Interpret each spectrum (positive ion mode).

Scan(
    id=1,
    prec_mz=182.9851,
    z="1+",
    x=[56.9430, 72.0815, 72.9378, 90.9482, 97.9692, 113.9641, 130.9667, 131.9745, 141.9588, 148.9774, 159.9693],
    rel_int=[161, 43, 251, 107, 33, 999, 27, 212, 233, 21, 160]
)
Likely inorganic or metal-containing ion. (p = 0.80). Observed at 51 s.

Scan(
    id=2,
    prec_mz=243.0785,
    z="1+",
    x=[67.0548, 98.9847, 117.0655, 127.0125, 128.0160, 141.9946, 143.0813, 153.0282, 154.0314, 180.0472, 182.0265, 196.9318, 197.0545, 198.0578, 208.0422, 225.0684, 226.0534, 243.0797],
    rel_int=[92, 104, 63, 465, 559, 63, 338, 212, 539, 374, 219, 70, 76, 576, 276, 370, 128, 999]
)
Likely iron adduct ion: FeC9H19N2O2+. (p = 0.82). Observed at 51 s.

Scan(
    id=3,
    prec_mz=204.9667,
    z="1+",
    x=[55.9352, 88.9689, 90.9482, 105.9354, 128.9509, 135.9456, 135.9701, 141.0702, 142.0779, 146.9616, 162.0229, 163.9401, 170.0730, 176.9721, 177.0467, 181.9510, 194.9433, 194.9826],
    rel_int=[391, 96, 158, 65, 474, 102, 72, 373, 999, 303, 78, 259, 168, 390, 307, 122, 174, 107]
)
Likely iron adduct ion: FeC4H7NO5+. (p = 0.92). Observed at 52 s.

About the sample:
MS platform: Q Exactive Plus
Preparation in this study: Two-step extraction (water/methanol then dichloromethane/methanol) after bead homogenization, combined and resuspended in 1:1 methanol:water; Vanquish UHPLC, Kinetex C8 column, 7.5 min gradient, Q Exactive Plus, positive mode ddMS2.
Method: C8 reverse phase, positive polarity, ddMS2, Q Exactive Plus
Run type: pooled QC
Dataset: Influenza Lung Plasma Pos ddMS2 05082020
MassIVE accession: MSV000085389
